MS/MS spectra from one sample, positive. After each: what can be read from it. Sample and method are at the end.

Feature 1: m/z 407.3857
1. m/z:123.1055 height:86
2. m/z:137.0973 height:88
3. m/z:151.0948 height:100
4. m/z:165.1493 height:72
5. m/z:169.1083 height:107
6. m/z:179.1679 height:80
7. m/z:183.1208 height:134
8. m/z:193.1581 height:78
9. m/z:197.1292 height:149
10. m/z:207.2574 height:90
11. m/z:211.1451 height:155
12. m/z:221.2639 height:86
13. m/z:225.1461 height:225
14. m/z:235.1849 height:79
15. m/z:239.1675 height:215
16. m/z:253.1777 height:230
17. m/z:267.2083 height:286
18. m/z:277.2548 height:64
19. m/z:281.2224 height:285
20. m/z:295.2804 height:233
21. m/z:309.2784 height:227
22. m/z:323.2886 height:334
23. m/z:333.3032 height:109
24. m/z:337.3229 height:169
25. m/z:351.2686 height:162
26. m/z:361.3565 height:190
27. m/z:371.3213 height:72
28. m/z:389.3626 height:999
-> The ion is C27H51O2+. This scan alone may not settle the call. Some main peaks are unassigned, so the spectrum may be mixed. Elutes at 2866 s.

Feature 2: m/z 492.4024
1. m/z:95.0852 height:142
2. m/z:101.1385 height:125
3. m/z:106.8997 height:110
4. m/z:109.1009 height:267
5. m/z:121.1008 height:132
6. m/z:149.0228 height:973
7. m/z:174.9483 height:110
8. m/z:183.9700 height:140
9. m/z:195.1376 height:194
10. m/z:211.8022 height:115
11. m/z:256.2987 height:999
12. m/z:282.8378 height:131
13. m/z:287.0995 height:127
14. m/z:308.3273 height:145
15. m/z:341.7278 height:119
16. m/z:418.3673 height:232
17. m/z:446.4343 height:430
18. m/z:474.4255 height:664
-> Tentative composition C30H54NO4+. The call may need more than this one scan. Elutes at 2872 s.
Annotated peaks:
418.3673 = C27H48NO2+ (C3H6O2 lost)
256.2987 = C17H38N+
195.1376 = C12H19O2+
149.0228 = C8H5O3+
121.1008 = C9H13+
109.1009 = C8H13+
95.0852 = C7H11+

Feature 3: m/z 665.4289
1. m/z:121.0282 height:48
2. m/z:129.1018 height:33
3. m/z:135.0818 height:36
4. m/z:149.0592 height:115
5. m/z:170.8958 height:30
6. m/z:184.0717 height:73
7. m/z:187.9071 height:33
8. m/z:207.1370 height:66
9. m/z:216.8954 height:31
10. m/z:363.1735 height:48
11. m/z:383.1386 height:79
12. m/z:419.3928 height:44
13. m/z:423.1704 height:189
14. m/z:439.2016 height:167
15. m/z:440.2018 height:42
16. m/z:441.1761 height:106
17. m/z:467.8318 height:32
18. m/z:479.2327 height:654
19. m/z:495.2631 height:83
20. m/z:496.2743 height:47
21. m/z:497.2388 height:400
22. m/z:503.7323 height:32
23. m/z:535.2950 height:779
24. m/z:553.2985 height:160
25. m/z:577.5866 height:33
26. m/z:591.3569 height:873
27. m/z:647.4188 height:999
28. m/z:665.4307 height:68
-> Precursor loses H2O to 647.4188. Tentative formulas, best first: C43H57N2O4+, score 0.45. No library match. Elutes at 2874 s.

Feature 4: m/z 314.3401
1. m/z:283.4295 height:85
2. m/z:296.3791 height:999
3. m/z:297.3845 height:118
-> Tentative composition C20H44NO+. This scan alone may not settle the call. Elutes at 2878 s.

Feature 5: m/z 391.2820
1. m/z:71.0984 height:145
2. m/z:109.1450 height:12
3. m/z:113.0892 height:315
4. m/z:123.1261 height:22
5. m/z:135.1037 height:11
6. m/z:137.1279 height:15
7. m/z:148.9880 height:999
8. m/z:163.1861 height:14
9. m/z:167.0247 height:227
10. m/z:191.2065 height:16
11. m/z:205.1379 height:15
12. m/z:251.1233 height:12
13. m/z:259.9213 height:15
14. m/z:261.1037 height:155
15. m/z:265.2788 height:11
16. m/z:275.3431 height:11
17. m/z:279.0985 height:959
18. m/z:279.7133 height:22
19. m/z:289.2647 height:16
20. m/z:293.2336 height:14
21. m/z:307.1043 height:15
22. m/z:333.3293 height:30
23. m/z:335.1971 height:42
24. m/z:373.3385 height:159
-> Tentative composition C24H39O4+. This scan alone may not settle the call. Some main peaks are unassigned, so the spectrum may be mixed. Elutes at 2885 s.

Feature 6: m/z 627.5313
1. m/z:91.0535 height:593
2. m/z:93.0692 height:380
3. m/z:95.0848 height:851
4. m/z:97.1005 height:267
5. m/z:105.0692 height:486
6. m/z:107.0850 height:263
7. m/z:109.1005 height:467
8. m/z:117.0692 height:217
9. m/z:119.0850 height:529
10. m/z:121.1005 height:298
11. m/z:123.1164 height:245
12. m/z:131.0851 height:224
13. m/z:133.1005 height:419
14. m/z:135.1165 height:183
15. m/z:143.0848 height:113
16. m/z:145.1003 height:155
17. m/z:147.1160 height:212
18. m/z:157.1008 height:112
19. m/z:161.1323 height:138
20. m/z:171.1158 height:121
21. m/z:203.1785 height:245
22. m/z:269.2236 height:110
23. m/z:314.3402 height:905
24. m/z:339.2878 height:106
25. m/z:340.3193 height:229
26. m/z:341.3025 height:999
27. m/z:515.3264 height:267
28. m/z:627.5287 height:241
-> Ion C41H71O4+, likely [M+H-H2O]+ of C41H72O5; structure open. Likely class: Glycerolipids. Elutes at 2894 s.
Annotated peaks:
627.5287 = C41H71O4+ (precursor)
341.3025 = C21H41O3+
339.2878 = C21H39O3+
269.2236 = C20H29+
203.1785 = C15H23+
171.1158 = C13H15+
161.1323 = C12H17+
157.1008 = C12H13+
147.1160 = C11H15+
145.1003 = C11H13+
143.0848 = C11H11+
135.1165 = C10H15+
133.1005 = C10H13+
131.0851 = C10H11+
123.1164 = C9H15+
121.1005 = C9H13+
119.0850 = C9H11+
117.0692 = C9H9+
109.1005 = C8H13+
107.0850 = C8H11+
105.0692 = C8H9+
97.1005 = C7H13+
95.0848 = C7H11+
93.0692 = C7H9+
91.0535 = C7H7+

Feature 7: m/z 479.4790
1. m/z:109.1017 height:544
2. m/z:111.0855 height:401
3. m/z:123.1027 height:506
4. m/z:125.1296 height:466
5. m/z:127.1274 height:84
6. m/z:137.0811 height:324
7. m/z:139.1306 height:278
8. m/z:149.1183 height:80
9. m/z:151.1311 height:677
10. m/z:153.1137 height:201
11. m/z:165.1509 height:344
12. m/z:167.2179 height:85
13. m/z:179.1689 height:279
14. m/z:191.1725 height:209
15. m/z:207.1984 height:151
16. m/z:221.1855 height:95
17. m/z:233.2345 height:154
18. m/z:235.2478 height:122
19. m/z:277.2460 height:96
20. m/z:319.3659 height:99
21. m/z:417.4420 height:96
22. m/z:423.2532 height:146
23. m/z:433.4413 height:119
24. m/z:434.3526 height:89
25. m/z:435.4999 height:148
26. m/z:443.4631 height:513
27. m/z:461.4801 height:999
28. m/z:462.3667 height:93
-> Tentative composition C32H63O2+. This scan alone may not settle the call. Some main peaks are unassigned, so the spectrum may be mixed. Elutes at 2904 s.

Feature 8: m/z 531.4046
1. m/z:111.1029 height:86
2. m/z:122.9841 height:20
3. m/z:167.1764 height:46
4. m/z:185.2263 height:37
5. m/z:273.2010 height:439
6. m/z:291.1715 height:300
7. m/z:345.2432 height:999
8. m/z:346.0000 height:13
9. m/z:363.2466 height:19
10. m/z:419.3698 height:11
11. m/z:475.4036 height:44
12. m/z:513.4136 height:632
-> Tentative composition C30H59O5S+. This scan alone may not settle the call. Elutes at 2913 s.

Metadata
Source: Homo sapiens
Instrument: LTQ Orbitrap Velos
Preparation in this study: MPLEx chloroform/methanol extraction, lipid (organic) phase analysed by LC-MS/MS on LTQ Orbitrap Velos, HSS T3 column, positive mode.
Extract: MPLEx chloroform phase (lipids)
Time: 36 h
Material: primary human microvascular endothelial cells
Treatment: icMERS-CoV infection
Method: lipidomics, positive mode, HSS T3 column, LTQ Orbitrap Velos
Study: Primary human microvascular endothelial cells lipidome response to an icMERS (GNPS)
Keywords: omics, lipidomics, MERS-CoV
